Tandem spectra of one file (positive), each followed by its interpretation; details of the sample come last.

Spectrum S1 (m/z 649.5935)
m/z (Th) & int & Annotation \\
147.1161 & 3 &  \\
161.1342 & 3 &  \\
215.1775 & 3 &  \\
287.2693 & 4 &  \\
347.2977 & 3 &  \\
361.3088 & 12 & C24H41O2+ \\
369.3503 & 100 & C27H45+ \\
373.3092 & 7 & C25H41O2+ \\
386.3802 & 6 &  \\
562.4020 & 11 &  \\
649.5908 & 84 & C45H77O2+ (precursor) \\
Result: Tentatively the lipid CE 18:2 (C45H76O2, [M+H]+). Eluted at 650 s.

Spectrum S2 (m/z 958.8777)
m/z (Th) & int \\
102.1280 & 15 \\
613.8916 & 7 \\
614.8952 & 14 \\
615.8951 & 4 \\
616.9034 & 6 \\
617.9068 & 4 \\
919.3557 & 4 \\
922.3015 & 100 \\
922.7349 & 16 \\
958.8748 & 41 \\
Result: Ion formula C61H116NO6+; adduct and structure open. This scan alone may not settle the call. Much of the strong signal is not assigned to this ion. Eluted at 630 s.

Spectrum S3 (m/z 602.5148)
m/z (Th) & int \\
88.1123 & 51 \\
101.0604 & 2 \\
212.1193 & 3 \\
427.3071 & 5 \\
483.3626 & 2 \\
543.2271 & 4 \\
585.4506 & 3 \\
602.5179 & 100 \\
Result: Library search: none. Tentative formulas, best first: C38H68NO4+ (55% of fragment height). Low-mass fragments fit 88.1123 C5H14N+. Eluted at 665 s.

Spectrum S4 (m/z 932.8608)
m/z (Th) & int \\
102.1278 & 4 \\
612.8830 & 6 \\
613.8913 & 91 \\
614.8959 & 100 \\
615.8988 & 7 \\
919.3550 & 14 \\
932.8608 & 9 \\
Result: Ion formula C59H114NO6+; adduct and structure open. This scan alone may not settle the call. Much of the strong signal is not assigned to this ion. Eluted at 627 s.

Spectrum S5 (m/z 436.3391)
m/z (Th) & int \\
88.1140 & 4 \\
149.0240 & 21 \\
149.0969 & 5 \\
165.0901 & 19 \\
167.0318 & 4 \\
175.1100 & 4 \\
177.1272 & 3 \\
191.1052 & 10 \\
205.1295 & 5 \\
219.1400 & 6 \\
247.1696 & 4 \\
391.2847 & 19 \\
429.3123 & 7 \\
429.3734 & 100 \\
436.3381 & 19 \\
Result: Tentative composition C26H46NO4+. This scan alone may not settle the call. Much of the strong signal is not assigned to this ion. Eluted at 654 s.

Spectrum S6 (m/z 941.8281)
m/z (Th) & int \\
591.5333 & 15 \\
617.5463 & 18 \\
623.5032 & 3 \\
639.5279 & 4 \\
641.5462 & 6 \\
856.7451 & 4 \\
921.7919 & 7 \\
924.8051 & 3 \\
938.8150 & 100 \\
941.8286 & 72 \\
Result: Tentative composition C59H109N2O6+. Another ion of the same compound would help confirm this. Eluted at 636 s.

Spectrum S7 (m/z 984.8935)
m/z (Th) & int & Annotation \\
102.1277 & 15 &  \\
970.8783 & 100 & C62H116NO6+ \\
984.8955 & 72 & C63H118NO6+ (precursor) \\
Result: Tentative composition C63H118NO6+. Eluted at 633 s.

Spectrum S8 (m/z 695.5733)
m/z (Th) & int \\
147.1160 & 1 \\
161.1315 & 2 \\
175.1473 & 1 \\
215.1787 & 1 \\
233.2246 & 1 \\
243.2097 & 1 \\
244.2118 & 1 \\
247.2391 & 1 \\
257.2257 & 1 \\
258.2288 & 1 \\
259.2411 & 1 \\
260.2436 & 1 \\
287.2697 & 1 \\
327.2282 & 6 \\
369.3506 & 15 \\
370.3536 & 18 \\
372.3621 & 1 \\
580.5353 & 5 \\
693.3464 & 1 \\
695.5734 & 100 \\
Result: Tentative composition C47H76NaO2+. Eluted at 640 s.

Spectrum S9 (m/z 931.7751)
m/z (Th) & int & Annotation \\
551.5029 & 24 & C35H67O4+ \\
577.5192 & 47 & C37H69O4+ \\
850.7845 & 3 &  \\
931.7751 & 100 & C61H103O6+ (precursor) \\
Result: Tentative composition C61H103O6+. Eluted at 638 s.

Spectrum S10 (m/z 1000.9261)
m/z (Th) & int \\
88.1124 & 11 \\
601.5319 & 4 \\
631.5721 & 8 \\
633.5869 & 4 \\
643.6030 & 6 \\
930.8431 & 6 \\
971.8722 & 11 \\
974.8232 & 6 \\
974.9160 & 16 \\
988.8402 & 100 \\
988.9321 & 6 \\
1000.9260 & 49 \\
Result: Tentative composition C64H122NO6+. This scan alone may not settle the call. Much of the strong signal is not assigned to this ion. Eluted at 656 s.

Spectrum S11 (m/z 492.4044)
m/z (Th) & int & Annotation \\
102.1283 & 100 & C6H16N+ \\
478.3892 & 11 & C29H52NO4+ \\
492.4039 & 22 & C30H54NO4+ (precursor) \\
Result: Tentative composition C30H54NO4+. Eluted at 658 s.

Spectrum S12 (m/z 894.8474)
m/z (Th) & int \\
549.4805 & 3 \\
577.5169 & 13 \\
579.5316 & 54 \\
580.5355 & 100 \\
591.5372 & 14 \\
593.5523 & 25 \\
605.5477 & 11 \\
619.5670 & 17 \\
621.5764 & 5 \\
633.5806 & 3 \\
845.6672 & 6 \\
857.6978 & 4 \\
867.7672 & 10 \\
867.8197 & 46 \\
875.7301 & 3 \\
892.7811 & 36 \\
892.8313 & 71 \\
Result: Ion formula C56H112NO6+; adduct and structure open. Eluted at 660 s.

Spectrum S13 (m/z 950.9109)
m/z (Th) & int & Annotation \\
102.1268 & 17 &  \\
577.5152 & 3 &  \\
603.5294 & 6 &  \\
605.5671 & 4 &  \\
651.5375 & 4 &  \\
918.7808 & 3 &  \\
918.8501 & 15 &  \\
936.8057 & 32 &  \\
936.8906 & 100 & C59H118NO6+ \\
950.9051 & 70 & C60H120NO6+ (precursor) \\
Result: Tentative composition C60H120NO6+. Eluted at 661 s.

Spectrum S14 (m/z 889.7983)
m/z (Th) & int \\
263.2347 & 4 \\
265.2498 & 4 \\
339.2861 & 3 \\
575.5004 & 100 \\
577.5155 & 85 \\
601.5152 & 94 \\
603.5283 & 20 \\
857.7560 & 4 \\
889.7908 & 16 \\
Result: Tentative composition C56H106NO6+. Eluted at 627 s.

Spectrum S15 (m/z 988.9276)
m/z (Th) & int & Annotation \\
102.1283 & 11 &  \\
140.0695 & 5 &  \\
575.4937 & 6 &  \\
579.5338 & 5 & C37H71O4+ \\
601.5214 & 20 &  \\
602.5100 & 4 &  \\
603.5312 & 18 & C39H71O4+ \\
629.5526 & 12 &  \\
631.5640 & 56 & C41H75O4+ \\
633.5842 & 20 & C41H77O4+ \\
643.5707 & 5 &  \\
643.6042 & 12 & C43H79O3+ \\
645.6083 & 3 &  \\
657.5805 & 6 &  \\
667.6011 & 3 &  \\
673.5957 & 4 &  \\
872.7657 & 5 &  \\
873.7865 & 11 & C56H105O6+ \\
913.8315 & 4 &  \\
930.8446 & 44 & C59H112NO6+ \\
971.7211 & 5 &  \\
971.7646 & 3 &  \\
971.8030 & 4 &  \\
971.8689 & 51 &  \\
971.9388 & 7 &  \\
974.7002 & 8 &  \\
974.7505 & 7 &  \\
974.8253 & 40 &  \\
974.9059 & 100 & C62H120NO6+ \\
974.9569 & 7 &  \\
988.9351 & 15 & C63H122NO6+ (precursor) \\
Result: Tentative composition C63H122NO6+. This scan alone may not settle the call. Eluted at 656 s.

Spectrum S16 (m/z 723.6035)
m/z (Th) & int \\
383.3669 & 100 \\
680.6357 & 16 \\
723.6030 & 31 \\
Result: Tentatively the lipid CE 22:4 (C49H80O2, [M+Na]+). Another ion of the same compound would help confirm this. Eluted at 655 s.

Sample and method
Sample origin: Mus musculus
Preparation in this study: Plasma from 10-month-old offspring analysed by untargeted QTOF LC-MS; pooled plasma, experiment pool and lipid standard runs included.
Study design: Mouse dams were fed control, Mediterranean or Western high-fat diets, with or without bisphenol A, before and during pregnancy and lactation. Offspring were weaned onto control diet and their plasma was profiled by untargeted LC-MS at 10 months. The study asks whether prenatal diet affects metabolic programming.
Treatment: maternal Mediterranean diet plus BPA
Time: 10 months
Material: plasma
Dataset: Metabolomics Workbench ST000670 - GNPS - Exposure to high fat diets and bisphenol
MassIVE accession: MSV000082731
